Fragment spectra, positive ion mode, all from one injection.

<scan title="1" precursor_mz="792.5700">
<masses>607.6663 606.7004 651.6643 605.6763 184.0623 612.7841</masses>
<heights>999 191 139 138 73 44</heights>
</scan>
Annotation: Tentative composition C42H83NO10P+. Some main peaks are unassigned, so the spectrum may be mixed. Retention 3349 s.

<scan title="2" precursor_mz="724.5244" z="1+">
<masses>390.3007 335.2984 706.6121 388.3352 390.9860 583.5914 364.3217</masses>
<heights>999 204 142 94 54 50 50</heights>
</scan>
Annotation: Composition C41H75NO7P+; not identified further. A better scan would help confirm this. Retention 3350 s.
Fragment ions: 364.3217 C23H42NO2+; 390.3007 C24H40NO3+

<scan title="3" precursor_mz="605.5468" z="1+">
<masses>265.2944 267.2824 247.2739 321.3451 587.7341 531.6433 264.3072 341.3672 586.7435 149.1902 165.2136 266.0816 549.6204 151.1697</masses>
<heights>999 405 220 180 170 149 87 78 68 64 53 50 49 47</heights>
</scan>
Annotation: Composition C39H73O4+; not identified further. A better scan would help confirm this. Retention 3358 s.

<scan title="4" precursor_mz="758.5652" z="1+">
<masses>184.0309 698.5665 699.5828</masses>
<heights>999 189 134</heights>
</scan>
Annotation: Lipid PC 34:2 (C42H80NO8P, [M+H]+); chains and positions are not fixed. A better scan would help confirm this. Retention 3360 s.

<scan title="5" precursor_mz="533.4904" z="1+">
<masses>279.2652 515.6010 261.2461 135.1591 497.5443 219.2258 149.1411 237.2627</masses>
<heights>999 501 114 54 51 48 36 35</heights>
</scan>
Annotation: Composition C35H65O3+; not identified further. A better scan would help confirm this. Some main peaks are unassigned, so the spectrum may be mixed. Retention 3362 s.

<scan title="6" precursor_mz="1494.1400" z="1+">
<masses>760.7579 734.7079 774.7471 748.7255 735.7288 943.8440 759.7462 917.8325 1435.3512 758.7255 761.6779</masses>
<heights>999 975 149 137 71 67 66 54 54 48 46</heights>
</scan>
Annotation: Tentative composition C80H164N2NaO16P2+. This ion alone may not settle the call. Some main peaks are unassigned, so the spectrum may be mixed. Retention 3363 s.

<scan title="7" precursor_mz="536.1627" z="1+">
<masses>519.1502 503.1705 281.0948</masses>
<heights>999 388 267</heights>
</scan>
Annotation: Reads as siloxane background ion. A better scan would help confirm this. Retention 3380 s.

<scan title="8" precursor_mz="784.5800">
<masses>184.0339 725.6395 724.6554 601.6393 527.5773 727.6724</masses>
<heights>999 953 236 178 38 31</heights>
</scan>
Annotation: Tentative composition C44H83NO8P+. A better scan would help confirm this. Some main peaks are unassigned, so the spectrum may be mixed. Retention 3384 s.

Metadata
Organism: Homo sapiens
Mass spectrometer: LTQ Orbitrap Velos
Preparation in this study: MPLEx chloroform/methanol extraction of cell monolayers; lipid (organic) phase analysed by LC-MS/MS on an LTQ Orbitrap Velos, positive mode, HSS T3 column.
Treatment: icMERS-CoV infection
Method: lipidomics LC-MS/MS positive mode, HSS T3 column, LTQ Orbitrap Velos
Time: 24 h
Material: primary human airway epithelial cells
Study: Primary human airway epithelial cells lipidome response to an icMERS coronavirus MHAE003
